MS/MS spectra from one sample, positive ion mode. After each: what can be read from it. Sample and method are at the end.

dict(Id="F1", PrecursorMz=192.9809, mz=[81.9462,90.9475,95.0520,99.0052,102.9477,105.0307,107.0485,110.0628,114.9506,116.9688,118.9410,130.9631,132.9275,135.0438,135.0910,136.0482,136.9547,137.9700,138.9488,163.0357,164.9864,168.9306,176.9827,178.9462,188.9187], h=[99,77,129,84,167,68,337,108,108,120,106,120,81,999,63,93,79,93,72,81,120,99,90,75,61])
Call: Mass differences fit CO to 164.9864. No formula scored well. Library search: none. Retention 84 s.

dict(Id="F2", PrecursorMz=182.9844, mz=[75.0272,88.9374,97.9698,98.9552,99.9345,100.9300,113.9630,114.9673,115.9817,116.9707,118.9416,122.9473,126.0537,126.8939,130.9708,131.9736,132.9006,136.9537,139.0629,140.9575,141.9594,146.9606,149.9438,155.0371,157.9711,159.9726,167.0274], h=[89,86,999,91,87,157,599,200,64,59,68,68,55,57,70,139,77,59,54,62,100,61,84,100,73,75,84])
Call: Reads as inorganic or metal-containing ion. Retention 82 s.

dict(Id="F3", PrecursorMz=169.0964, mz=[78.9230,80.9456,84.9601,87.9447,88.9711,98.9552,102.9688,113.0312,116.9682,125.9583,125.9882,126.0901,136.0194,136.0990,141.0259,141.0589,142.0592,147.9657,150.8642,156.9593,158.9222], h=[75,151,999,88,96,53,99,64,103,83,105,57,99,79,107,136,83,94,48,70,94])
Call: Ion formula probably C8H13N2O2+. May be an in-source fragment. Some main peaks are unassigned, so the spectrum may be mixed. Retention 107 s.

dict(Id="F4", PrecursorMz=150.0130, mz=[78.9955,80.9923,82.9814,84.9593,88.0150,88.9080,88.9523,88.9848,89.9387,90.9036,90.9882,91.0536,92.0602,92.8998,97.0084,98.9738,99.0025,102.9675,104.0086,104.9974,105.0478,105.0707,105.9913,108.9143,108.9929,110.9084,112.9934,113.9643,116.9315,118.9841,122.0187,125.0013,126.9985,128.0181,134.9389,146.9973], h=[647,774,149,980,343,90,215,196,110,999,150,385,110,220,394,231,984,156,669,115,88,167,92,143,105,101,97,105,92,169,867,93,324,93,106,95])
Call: Mass differences fit CO to 122.0187. No formula scored well. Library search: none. Retention 70 s.

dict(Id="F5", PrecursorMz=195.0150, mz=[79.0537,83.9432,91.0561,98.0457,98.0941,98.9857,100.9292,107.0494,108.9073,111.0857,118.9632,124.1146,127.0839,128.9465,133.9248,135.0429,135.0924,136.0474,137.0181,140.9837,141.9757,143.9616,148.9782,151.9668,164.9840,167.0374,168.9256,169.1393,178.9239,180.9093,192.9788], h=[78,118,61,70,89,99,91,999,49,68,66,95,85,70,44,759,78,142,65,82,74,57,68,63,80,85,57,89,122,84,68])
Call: No formula scored well. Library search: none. Retention 78 s.

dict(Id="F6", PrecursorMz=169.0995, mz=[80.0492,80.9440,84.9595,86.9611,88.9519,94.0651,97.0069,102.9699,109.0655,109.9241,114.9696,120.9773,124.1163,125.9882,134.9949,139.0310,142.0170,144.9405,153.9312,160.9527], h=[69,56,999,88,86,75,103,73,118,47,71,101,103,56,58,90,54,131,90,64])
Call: Small ions: 109.0655 C7H9O+. No formula scored well. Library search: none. Retention 65 s.

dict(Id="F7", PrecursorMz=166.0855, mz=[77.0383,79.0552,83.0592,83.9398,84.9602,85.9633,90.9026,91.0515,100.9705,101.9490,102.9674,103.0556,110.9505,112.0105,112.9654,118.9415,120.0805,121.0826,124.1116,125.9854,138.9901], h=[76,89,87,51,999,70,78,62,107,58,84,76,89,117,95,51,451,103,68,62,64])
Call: Ion formula probably C9H12NO2+. This spectrum alone may not be enough to confirm it. Some main peaks are unassigned, so the spectrum may be mixed. Retention 59 s.

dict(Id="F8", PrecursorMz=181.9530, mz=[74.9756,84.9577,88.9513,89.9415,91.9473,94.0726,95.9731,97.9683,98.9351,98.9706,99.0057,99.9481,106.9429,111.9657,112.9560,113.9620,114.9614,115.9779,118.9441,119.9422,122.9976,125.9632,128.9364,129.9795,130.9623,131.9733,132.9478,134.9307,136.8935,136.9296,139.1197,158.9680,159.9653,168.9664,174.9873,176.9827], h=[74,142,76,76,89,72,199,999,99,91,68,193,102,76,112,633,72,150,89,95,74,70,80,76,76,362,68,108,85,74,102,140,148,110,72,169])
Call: Reads as inorganic or metal-containing ion. Retention 109 s.

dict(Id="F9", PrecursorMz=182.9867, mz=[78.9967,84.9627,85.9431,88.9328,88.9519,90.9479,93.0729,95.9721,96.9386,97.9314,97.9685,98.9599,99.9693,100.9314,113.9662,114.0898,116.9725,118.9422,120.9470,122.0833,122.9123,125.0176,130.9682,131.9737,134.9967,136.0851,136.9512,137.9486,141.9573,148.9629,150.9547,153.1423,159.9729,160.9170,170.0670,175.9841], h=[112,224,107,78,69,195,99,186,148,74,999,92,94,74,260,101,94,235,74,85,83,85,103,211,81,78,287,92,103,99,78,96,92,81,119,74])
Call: Reads as inorganic or metal-containing ion. Retention 91 s.

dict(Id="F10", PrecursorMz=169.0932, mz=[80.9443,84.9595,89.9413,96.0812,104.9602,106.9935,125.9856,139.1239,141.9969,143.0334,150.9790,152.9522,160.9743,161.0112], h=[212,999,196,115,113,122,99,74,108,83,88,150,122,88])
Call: Small ions: 96.0812 C6H10N+. No formula scored well. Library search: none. Retention 116 s.

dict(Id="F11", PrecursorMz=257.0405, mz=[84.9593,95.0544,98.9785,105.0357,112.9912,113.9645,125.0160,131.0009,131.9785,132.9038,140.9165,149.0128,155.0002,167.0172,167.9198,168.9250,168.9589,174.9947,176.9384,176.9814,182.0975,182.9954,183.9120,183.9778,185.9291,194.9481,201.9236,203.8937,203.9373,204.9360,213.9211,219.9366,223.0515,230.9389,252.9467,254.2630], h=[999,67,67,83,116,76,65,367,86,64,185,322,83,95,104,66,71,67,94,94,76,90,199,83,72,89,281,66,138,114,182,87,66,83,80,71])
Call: Reads as inorganic or metal-containing ion. Retention 80 s.

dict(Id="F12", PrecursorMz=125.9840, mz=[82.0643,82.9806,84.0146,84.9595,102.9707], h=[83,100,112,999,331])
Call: Reads as inorganic or metal-containing ion. Retention 89 s.

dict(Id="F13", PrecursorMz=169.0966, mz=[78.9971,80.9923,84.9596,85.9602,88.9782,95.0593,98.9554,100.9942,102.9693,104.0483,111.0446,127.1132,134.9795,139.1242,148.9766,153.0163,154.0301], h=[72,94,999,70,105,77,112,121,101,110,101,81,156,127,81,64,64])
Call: Ion formula probably C8H13N2O2+. This scan alone may not settle the call. Some main peaks are unassigned, so the spectrum may be mixed. Retention 61 s.

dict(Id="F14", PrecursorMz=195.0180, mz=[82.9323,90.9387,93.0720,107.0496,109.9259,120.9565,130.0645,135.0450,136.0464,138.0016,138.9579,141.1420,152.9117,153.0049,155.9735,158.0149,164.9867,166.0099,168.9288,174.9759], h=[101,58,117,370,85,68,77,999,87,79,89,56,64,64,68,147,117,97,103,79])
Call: No formula scored well. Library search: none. Retention 104 s.

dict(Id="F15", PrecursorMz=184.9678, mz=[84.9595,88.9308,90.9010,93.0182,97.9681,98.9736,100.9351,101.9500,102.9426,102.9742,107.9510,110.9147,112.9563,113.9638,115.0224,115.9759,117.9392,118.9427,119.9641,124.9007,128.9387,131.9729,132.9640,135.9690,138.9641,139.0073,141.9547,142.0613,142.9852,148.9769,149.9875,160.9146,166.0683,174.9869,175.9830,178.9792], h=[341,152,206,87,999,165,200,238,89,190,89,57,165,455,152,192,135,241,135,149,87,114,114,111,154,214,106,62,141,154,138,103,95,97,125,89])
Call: Reads as inorganic or metal-containing ion. Retention 66 s.

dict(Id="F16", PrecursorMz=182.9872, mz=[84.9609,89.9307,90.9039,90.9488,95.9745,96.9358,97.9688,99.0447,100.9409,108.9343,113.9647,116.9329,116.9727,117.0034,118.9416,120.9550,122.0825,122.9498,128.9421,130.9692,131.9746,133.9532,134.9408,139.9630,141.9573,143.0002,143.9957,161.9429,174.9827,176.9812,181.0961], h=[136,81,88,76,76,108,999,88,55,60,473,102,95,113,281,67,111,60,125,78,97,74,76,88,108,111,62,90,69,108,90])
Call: Reads as inorganic or metal-containing ion. Retention 64 s.

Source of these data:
Instrument: maXis
Method: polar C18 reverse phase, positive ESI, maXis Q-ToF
Run type: blank
Data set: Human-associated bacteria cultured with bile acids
